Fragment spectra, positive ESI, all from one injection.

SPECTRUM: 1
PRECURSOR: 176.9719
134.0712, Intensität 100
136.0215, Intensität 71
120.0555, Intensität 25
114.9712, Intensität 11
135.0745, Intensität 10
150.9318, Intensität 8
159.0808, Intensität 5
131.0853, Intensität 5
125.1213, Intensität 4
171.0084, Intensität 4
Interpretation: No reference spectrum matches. No formula scored well. RT 17.1 min. CE 25.

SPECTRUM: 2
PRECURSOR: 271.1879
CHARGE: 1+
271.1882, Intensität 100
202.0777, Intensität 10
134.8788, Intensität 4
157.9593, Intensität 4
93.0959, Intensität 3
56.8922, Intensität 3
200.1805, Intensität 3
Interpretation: The ion is C13H28NaO4+. This ion alone may not settle the call. RT 18.0 min. CE 25.

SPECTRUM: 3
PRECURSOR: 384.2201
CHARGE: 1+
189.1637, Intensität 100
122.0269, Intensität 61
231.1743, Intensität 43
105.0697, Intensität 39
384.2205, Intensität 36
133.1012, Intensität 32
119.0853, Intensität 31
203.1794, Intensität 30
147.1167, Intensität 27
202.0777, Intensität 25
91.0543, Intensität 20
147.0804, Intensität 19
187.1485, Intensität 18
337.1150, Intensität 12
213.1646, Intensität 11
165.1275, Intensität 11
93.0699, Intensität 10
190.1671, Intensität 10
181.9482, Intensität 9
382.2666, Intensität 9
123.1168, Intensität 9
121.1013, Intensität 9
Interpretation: Best ion formula, uncertain: C20H34NO4S+. RT 17.5 min. CE 25.
Peaks: m/z 384.2205 C20H34NO4S+ precursor; m/z 231.1743 C16H23O+; m/z 213.1646 C16H21+; m/z 203.1794 C15H23+; m/z 189.1637 C14H21+; m/z 187.1485 C14H19+; m/z 165.1275 C11H17O+; m/z 147.1167 C11H15+; m/z 147.0804 C10H11O+; m/z 133.1012 C10H13+; m/z 123.1168 C9H15+; m/z 122.0269 C3H8NO2S+; m/z 121.1013 C9H13+; m/z 119.0853 C9H11+; m/z 105.0697 C8H9+; m/z 93.0699 C7H9+; m/z 91.0543 C7H7+

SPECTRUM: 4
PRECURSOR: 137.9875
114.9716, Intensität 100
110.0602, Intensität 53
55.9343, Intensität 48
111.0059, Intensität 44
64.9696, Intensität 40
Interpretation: Likely inorganic or metal-containing ion. RT 18.7 min. CE 25.

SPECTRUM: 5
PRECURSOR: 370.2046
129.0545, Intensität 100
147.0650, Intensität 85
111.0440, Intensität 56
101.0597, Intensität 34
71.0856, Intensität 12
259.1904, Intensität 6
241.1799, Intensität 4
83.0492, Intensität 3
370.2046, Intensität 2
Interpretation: Reads as magnesium adduct ion (MgC15H33NO6Na+). RT 18.4 min. CE 25.

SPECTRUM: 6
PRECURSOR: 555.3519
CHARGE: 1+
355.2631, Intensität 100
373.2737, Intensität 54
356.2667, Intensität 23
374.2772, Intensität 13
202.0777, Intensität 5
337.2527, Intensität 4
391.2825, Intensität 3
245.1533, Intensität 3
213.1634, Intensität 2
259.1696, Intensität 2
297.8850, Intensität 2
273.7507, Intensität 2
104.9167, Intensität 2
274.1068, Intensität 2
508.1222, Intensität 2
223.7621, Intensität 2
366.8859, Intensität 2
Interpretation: Ion C30H51O9+, likely [M+H]+ of C30H50O9; structure open. Some main peaks are unassigned, so the spectrum may be mixed. RT 17.2 min. CE 25.

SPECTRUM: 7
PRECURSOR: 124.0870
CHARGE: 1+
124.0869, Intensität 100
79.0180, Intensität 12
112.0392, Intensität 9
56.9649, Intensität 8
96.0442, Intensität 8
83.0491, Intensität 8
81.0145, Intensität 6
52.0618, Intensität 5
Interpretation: Best ion formula, uncertain: C6H10N3+. The call may need more than this one scan. RT 18.7 min. CE 25.

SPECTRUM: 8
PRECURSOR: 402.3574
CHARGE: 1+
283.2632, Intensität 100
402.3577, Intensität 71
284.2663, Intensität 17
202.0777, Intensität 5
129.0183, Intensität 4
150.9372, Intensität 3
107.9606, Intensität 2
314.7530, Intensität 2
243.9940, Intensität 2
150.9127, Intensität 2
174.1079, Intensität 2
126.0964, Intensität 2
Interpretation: Best ion formula, uncertain: C23H48NO4+. RT 17.6 min. CE 25.
Peaks: m/z 402.3577 C23H48NO4+ precursor; m/z 283.2632 C18H35O2+
Candidates for C23H48NO4 [M]+, with the chance of each: 2-hexadecanoyloxyethyl-bis(2-hydroxyethyl)-methylazanium, CCCCCCCCCCCCCCCC(=O)OCC[N+](C)(CCO)CCO 0.30; other 0.70

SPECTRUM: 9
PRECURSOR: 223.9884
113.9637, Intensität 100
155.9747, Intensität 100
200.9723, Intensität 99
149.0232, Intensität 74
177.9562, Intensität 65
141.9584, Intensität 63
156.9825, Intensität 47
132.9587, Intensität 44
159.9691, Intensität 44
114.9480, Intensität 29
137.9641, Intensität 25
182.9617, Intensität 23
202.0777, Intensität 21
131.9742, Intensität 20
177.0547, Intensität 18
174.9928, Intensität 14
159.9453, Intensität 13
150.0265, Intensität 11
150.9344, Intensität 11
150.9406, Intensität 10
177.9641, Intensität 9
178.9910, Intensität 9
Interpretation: Likely inorganic or metal-containing ion. RT 18.7 min. CE 25.

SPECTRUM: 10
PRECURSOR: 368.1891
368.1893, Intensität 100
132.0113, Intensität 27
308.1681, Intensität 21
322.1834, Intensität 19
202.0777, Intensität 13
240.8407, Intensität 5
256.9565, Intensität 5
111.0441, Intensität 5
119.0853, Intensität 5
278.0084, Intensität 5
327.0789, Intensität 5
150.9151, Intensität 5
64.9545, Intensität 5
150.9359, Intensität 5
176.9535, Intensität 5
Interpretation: Best ion formula, uncertain: C19H30NO4S+. The call may need more than this one scan. RT 17.2 min. CE 25.
Peaks: m/z 368.1893 C19H30NO4S+ precursor; m/z 322.1834 C18H28NO2S+ (CH2O2 lost); m/z 308.1681 C17H26NO2S+ (C2H4O2 lost); m/z 202.0777 C16H10+•; m/z 132.0113 C4H6NO2S+; m/z 119.0853 C9H11+; m/z 111.0441 C6H7O2+

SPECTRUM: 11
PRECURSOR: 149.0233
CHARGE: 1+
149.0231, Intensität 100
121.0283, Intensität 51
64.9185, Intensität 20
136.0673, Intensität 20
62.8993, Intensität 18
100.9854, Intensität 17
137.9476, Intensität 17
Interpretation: Best ion formula, uncertain: C8H5O3+. RT 17.3 min. CE 25.

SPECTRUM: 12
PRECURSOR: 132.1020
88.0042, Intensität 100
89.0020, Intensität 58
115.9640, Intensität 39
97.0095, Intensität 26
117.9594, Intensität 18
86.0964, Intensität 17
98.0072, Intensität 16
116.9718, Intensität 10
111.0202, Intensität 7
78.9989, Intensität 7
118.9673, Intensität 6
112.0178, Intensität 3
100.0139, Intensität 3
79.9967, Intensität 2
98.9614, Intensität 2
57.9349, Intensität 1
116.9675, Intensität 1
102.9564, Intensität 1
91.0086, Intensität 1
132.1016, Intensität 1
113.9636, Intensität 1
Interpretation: Ion C6H14NO2+, likely [M+H]+ of C6H13NO2; structure open. Some main peaks are unassigned, so the spectrum may be mixed. RT 17.4 min. CE 25.

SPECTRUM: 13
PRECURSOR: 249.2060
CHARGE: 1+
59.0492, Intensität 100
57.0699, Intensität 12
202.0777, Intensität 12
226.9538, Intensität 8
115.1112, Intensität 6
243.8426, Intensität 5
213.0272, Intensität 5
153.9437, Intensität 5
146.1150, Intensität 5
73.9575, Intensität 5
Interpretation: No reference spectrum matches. Formula candidates: C13H29O4+ (score 0.76, explains 48%). The first would be C13H28O4 as [M+H]+. If C13H29O4+: fragments: 115.1112 C7H15O+, 59.0492 C3H7O+, 57.0699 C4H9+. RT 18.0 min. CE 25.

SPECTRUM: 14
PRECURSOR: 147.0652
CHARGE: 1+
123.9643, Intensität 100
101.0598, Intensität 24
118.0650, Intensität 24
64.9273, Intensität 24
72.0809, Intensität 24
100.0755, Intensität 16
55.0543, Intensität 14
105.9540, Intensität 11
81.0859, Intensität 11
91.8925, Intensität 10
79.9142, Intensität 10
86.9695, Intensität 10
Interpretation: The ion is C6H11O4+. Some main peaks are unassigned, so the spectrum may be mixed. RT 18.0 min. CE 25.

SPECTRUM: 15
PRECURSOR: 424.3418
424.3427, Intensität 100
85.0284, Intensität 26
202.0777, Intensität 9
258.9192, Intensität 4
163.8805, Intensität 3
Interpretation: Best ion formula, uncertain: C25H46NO4+. RT 17.5 min. CE 25.
Peaks: m/z 424.3427 C25H46NO4+ precursor; m/z 85.0284 C4H5O2+

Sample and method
Source: Homo sapiens
Mass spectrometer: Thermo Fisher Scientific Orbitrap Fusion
Extract: methanol
Material: infant stool
Clinical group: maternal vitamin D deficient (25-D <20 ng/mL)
This injection: vitamin d status: Low; chromatography: Reversed phase; Phenomenex Luna C18 (100 mm x 1 mm, 3-micron, 100 angstrom Pore); sample source: Infant Stool MS Ionization
Title: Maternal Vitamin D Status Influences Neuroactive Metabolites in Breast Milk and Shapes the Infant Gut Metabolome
